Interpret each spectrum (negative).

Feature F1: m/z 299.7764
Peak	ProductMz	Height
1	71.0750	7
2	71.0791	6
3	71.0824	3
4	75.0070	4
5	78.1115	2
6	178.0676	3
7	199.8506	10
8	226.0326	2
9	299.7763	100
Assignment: Reads as inorganic or metal-containing ion. A better scan would help confirm this. The spectrum may be mixed. RT 390 s. CE 21.5.

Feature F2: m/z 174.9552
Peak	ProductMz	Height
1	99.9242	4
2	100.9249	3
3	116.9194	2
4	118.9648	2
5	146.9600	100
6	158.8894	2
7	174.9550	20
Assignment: Reads as inorganic or metal-containing ion. RT 391 s. CE 21.5.

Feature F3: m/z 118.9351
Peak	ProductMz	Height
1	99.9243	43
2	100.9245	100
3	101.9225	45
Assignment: Reads as inorganic or metal-containing ion. A better scan would help confirm this. The spectrum may be mixed. RT 391 s. CE 21.5.

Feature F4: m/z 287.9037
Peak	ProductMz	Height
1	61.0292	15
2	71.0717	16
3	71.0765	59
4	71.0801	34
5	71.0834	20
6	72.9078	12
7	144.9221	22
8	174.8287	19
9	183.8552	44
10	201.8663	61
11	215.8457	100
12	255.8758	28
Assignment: Reads as inorganic or metal-containing ion. RT 392 s. CE 21.5.

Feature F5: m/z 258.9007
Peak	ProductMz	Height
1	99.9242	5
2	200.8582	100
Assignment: Reads as inorganic or metal-containing ion. A better scan would help confirm this. RT 392 s. CE 21.5.

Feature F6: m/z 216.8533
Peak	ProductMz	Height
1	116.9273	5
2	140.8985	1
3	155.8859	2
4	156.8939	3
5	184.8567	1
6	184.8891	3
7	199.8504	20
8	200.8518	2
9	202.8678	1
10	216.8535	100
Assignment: Reads as inorganic or metal-containing ion. RT 392 s. CE 21.5.

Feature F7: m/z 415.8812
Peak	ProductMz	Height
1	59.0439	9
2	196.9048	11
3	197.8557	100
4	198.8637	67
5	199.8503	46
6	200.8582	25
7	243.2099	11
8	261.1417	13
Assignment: Reads as inorganic or metal-containing ion. RT 393 s. CE 21.5.

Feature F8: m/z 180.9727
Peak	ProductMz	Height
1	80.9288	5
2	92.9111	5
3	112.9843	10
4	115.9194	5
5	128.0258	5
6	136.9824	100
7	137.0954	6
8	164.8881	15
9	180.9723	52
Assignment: Reads as inorganic or metal-containing ion. RT 393 s. CE 21.5.

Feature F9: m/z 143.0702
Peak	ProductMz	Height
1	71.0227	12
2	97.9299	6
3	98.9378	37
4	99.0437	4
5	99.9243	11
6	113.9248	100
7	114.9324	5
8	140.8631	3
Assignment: Reads as inorganic or metal-containing ion. The spectrum may be mixed. RT 393 s. CE 21.5.

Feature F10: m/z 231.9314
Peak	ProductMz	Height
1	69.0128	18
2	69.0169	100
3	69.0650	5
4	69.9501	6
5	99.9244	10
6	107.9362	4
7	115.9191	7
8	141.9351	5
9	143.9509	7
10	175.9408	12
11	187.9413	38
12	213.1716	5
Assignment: Reads as inorganic or metal-containing ion. RT 395 s. CE 21.5.

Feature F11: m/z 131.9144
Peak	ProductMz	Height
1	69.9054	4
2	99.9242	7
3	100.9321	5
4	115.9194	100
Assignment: Reads as inorganic or metal-containing ion. A better scan would help confirm this. RT 396 s. CE 21.5.

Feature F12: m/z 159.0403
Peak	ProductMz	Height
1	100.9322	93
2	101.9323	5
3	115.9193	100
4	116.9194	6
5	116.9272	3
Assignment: Reads as inorganic or metal-containing ion. The spectrum may be mixed. RT 396 s. CE 21.5.

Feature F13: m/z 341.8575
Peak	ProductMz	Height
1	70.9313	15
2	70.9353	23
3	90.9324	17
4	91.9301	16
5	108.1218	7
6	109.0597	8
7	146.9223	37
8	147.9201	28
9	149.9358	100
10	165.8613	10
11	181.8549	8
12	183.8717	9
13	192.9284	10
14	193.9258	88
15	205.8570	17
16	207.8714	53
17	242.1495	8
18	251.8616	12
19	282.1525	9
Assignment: Reads as inorganic or metal-containing ion. RT 396 s. CE 21.5.

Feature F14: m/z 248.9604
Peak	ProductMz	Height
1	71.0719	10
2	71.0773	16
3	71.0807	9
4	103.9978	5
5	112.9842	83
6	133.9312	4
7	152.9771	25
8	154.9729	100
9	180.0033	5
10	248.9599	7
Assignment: Reads as inorganic or metal-containing ion. RT 397 s. CE 21.5.

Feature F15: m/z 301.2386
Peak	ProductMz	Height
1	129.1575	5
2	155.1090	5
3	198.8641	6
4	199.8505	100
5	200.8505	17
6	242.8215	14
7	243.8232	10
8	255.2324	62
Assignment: The ion is C17H33O4-. Much of the strong signal is not assigned to this ion. RT 398 s. CE 21.5.

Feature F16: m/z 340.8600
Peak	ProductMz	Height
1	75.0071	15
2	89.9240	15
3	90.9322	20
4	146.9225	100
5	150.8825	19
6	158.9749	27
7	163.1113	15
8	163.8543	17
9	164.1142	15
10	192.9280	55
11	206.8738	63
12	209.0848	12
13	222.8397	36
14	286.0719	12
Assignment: Reads as inorganic or metal-containing ion. The spectrum may be mixed. RT 398 s. CE 21.5.

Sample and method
Species: Solanum lycopersicum
Instrument: Thermo Q Exactive Plus Orbitrap
Method: C30 reversed phase, negative mode
Material: roots
Treatment: hypoxia (48 h waterlogging)
Strain: Moneymaker
Extract: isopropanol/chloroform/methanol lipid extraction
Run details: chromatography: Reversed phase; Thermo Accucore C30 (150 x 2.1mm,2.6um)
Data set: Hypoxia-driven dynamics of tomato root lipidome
